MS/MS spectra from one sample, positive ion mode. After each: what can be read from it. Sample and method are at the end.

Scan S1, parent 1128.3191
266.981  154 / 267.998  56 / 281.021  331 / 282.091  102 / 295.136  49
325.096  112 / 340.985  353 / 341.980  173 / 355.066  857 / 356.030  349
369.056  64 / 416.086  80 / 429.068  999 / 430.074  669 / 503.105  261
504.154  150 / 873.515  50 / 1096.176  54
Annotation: Likely siloxane background ion. This scan alone may not settle the call. RT 1538 s.

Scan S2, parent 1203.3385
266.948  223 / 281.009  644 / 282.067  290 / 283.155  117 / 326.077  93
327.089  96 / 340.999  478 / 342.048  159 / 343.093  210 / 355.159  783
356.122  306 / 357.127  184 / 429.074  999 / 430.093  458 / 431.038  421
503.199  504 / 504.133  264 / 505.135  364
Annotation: Likely siloxane background ion. This scan alone may not settle the call. RT 1559 s.

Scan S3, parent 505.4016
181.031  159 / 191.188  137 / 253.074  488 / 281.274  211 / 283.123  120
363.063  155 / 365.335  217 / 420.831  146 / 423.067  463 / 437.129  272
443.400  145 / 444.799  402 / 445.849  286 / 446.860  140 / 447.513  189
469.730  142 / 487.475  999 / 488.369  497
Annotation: Ion formula probably C30H53N2O4+. This scan alone may not settle the call. Some main peaks are unassigned, so the spectrum may be mixed. RT 1569 s.

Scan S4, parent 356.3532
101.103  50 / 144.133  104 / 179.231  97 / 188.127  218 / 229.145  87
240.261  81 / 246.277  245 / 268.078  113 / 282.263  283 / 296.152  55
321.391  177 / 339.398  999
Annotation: Composition C22H46NO2+; not identified further. This scan alone may not settle the call. Some main peaks are unassigned, so the spectrum may be mixed. RT 1531 s.

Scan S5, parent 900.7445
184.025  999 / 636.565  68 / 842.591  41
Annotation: A weak lead: PC 44:1, C52H103NO8P, [M]+. RT 1562 s.
Peaks: 184.025: C7H6NO5+

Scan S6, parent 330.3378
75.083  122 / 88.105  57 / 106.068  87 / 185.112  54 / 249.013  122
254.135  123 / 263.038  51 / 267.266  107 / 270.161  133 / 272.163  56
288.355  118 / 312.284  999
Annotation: Ion formula probably C20H44NO2+. Some main peaks are unassigned, so the spectrum may be mixed. RT 1561 s.

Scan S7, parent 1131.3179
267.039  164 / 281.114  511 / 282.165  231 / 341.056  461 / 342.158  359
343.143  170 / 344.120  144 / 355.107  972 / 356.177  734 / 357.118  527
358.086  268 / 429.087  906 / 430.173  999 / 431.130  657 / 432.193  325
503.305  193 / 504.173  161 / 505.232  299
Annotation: Likely siloxane background ion. This scan alone may not settle the call. RT 1539 s.

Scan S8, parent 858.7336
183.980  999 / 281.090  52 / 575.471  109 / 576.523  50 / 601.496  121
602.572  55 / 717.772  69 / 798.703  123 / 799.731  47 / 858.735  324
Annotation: Ion formula probably C50H101NO7P+. This scan alone may not settle the call. RT 1548 s.

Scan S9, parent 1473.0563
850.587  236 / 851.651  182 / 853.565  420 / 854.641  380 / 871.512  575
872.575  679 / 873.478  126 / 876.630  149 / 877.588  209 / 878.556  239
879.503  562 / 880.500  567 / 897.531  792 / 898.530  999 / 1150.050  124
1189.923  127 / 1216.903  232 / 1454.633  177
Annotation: Ion formula probably C81H152NO17P2+. This scan alone may not settle the call. Some main peaks are unassigned, so the spectrum may be mixed. RT 1538 s.

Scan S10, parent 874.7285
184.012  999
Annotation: Composition C50H101NO8P+; not identified further. This scan alone may not settle the call. RT 1555 s.

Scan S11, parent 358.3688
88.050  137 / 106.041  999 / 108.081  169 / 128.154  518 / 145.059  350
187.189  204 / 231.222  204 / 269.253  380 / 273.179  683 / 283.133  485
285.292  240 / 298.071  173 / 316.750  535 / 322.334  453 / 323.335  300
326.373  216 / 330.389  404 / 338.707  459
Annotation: Ion formula probably C22H48NO2+. This scan alone may not settle the call. Some main peaks are unassigned, so the spectrum may be mixed. RT 1545 s.

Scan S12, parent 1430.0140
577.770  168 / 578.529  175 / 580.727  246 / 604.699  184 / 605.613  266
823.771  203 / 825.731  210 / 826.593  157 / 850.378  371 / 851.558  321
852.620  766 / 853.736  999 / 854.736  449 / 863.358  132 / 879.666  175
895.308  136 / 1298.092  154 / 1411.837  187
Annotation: Ion formula probably C79H147O17P2+. This ion alone may not settle the call. RT 1533 s.

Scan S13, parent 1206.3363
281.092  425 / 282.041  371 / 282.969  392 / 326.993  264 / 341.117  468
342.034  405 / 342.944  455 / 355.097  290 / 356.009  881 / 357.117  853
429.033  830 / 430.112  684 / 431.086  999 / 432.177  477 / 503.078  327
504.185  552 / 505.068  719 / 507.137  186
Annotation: Likely siloxane background ion. This scan alone may not settle the call. RT 1561 s.

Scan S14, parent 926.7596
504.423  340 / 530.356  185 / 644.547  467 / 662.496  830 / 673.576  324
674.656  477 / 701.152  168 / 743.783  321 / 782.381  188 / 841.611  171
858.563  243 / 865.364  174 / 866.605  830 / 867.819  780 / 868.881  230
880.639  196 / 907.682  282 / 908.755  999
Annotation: Ion formula probably C54H105NO8P+. This ion alone may not settle the call. RT 1551 s.

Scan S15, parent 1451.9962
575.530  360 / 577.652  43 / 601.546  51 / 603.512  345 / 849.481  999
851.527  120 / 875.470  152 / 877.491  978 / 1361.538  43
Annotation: Ion formula probably C79H146NaO17P2+. This scan alone may not settle the call. Some main peaks are unassigned, so the spectrum may be mixed. RT 1532 s.

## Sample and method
Sample origin: Homo sapiens
Acquired on: LTQ Orbitrap Velos
Run details: treatment: viral protein NSP9 plasmid; time: 48 h; material: cells; strain: HEK293T
Dataset: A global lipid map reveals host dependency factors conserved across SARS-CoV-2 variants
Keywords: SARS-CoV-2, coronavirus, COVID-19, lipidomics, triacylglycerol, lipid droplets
